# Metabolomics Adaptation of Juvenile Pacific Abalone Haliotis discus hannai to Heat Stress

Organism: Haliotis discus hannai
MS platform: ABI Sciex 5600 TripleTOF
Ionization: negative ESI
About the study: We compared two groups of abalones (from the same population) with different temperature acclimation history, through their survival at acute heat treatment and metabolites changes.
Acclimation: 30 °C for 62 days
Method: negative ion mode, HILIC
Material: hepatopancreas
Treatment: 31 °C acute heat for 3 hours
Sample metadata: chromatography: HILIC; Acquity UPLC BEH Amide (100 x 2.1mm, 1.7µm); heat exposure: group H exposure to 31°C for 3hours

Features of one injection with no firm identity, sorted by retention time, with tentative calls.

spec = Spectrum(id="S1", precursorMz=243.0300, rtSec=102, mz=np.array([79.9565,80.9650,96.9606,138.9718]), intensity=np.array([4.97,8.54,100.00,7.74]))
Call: Likely inorganic or metal-containing ion. Estimated probability 0.80.

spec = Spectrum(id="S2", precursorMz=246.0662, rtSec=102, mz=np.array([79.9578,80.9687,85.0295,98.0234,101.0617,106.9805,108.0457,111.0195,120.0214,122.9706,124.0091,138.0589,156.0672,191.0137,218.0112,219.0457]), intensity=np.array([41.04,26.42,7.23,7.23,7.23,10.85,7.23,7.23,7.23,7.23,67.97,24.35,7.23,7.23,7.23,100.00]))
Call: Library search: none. Tentative formulas, best first: C7H12N5O3S- (80% of fragment height). Small ions: 111.0195 C4H3N2O2-.

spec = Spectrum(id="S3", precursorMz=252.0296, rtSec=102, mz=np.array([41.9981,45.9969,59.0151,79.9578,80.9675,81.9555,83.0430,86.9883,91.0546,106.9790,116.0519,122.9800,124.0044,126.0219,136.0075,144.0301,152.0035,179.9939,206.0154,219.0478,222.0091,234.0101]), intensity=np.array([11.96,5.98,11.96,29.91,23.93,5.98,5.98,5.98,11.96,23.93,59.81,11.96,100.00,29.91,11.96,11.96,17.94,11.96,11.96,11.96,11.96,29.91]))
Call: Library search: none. No confident formula. Small ions: 116.0519 C8H6N-, 59.0151 C2H3O2-.

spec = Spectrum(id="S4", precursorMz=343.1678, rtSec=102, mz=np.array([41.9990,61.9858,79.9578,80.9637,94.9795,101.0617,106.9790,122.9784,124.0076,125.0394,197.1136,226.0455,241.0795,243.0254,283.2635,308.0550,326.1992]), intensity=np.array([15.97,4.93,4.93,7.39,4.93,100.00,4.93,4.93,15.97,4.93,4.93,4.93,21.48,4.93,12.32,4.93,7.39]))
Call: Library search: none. Tentative formulas, best first: C16H27N2O4S- (58% of fragment height).

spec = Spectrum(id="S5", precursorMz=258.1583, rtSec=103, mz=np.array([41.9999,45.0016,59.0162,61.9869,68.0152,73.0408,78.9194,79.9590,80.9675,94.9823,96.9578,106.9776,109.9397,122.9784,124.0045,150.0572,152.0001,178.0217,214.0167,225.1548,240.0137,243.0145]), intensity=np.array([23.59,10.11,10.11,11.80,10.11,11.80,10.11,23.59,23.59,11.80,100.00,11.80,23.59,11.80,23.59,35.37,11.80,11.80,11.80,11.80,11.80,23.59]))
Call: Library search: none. No confident formula. Small ions: 73.0408 C2H5N2O-, 68.0152 C3H2NO-. The spectrum may be mixed.

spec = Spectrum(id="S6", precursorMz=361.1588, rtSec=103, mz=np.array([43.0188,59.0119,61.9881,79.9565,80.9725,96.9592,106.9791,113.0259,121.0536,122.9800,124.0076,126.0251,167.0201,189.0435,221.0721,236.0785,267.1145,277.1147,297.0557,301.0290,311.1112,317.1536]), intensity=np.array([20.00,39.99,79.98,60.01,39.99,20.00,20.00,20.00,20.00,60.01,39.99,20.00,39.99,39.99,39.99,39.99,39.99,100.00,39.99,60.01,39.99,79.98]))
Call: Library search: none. No confident formula. Small ions: 113.0259 C5H5O3-, 43.0188 C2H3O-.

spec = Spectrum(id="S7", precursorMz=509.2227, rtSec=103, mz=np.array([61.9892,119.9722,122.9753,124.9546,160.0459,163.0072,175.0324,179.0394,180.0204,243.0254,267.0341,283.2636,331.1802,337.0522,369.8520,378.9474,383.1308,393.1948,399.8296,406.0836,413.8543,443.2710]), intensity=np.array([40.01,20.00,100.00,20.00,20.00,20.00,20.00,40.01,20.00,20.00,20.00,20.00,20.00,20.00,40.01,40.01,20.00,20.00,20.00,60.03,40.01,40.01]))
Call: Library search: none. No confident formula.

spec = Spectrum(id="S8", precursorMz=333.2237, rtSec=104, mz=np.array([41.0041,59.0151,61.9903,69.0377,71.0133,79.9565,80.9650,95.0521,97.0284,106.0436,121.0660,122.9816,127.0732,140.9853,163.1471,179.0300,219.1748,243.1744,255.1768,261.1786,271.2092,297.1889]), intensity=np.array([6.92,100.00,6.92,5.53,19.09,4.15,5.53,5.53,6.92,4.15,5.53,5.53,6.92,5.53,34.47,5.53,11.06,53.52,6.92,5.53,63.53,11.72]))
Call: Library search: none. No confident formula. Small ions: 95.0521 C6H7O-, 71.0133 C3H3O2-, 59.0151 C2H3O2-, 41.0041 C2HO-.

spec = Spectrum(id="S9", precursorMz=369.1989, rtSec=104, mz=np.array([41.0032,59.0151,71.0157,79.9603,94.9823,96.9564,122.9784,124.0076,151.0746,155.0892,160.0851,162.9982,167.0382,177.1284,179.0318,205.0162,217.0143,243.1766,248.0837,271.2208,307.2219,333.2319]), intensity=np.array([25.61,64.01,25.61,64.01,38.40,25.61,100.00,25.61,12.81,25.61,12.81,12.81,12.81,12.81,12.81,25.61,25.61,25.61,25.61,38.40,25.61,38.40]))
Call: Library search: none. No confident formula. Small ions: 71.0157 C3H3O2-, 59.0151 C2H3O2-, 41.0032 C2HO-.

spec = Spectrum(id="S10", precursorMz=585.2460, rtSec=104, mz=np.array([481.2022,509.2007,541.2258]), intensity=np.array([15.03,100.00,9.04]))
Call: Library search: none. Tentative formulas, best first: C35H37O8- (94% of fragment height). The first would be C35H38O8 as [M-H]-.

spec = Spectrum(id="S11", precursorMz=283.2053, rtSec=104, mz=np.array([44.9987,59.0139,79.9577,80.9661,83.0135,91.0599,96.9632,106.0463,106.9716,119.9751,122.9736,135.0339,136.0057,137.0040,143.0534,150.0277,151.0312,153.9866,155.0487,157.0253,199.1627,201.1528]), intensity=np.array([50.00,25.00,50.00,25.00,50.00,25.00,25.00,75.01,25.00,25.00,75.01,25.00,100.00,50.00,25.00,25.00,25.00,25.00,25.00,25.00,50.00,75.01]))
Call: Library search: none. No confident formula. Small ions: 59.0139 C2H3O2-.

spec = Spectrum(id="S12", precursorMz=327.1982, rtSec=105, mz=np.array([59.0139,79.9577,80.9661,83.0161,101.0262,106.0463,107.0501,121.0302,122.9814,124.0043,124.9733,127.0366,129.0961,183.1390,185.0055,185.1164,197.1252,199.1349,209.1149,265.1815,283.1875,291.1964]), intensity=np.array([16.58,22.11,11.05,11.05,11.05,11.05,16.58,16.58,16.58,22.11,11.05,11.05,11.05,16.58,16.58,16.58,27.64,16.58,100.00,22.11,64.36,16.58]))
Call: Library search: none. No confident formula. Small ions: 83.0161 C4H3O2-, 59.0139 C2H3O2-.

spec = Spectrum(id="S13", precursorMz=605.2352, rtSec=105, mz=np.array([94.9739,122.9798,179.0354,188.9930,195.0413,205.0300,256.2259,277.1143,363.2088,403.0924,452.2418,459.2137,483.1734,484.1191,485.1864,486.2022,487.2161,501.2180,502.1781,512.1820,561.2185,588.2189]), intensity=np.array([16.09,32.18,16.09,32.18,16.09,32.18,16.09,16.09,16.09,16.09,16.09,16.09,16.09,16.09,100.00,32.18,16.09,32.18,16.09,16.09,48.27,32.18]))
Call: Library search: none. Tentative formulas, best first: C29H37N2O12- (86% of fragment height); C26H41N2O12S- (92% of fragment height). Mass differences fit NH3 to 588.2189.

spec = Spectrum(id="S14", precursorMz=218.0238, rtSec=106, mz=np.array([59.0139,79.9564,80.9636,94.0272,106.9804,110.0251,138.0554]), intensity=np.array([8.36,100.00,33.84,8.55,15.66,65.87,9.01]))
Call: C6H8N3O4S-; most likely C6H9N3O4S as [M-H]-. No structure assigned. Estimated probability 0.73.

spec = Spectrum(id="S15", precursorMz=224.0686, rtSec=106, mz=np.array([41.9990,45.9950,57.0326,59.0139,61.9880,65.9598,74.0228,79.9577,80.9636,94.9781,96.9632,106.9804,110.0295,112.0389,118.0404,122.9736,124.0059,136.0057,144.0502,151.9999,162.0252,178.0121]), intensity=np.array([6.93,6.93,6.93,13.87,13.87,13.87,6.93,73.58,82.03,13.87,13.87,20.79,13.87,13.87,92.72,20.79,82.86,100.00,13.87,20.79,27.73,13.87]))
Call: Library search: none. Tentative formulas, best first: C9H10N3O4- (39% of fragment height). Small ions: 59.0139 C2H3O2-.

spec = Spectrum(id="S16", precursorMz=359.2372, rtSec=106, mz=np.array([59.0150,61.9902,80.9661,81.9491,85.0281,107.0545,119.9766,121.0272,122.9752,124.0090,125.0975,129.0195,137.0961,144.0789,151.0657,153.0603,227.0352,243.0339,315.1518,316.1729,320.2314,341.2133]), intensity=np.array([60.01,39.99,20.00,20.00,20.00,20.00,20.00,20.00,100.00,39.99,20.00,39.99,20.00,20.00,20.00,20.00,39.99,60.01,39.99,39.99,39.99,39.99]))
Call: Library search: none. No confident formula. Small ions: 59.0150 C2H3O2-.

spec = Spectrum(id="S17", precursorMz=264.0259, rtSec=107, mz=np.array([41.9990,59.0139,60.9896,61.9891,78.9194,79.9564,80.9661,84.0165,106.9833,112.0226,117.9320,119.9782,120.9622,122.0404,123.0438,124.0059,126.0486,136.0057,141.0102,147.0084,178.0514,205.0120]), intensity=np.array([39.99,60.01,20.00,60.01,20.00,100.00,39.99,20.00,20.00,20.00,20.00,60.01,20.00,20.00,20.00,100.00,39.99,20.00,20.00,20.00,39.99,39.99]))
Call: Tentative composition C7H10N3O6S-. This ion alone may not settle the call. Estimated probability 0.60.

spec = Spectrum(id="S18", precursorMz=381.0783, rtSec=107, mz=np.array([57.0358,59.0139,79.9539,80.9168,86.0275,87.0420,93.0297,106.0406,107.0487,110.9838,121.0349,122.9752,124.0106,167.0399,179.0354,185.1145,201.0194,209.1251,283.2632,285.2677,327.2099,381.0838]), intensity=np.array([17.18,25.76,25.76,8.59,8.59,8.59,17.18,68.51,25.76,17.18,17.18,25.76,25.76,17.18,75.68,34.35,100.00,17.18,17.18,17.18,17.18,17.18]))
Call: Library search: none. Tentative formulas, best first: C13H21N2O7S2- (77% of fragment height). Mass differences fit C6H12O6 to 201.0194. Small ions: 59.0139 C2H3O2-, 57.0358 C3H5O-.

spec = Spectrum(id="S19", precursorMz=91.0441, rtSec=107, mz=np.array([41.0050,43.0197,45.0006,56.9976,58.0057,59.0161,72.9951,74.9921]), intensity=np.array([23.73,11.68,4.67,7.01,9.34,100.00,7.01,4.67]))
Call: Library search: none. No confident formula.

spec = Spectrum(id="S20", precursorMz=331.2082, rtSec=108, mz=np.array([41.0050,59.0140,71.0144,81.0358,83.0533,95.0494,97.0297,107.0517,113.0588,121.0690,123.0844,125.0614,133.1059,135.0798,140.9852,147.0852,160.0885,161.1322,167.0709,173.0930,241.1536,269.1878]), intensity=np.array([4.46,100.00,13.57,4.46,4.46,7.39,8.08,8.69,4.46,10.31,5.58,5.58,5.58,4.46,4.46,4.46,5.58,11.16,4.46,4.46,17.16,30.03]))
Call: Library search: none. No confident formula. Small ions: 71.0144 C3H3O2-, 59.0140 C2H3O2-.

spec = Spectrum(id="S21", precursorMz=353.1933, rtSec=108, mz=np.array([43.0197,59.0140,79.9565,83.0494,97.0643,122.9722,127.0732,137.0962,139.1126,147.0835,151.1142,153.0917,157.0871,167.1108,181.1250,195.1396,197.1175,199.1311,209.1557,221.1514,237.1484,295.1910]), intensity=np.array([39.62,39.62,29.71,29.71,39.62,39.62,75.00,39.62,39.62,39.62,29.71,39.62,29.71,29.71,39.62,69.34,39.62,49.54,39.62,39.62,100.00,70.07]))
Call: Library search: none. No confident formula. Small ions: 59.0140 C2H3O2-, 43.0197 C2H3O-.

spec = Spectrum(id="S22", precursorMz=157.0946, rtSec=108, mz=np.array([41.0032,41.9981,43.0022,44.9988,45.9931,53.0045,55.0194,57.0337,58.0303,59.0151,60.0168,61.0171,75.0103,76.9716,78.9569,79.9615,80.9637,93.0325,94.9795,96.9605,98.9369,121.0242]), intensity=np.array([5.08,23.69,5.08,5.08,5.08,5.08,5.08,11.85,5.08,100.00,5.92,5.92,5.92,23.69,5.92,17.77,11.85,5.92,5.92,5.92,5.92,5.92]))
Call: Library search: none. No confident formula.
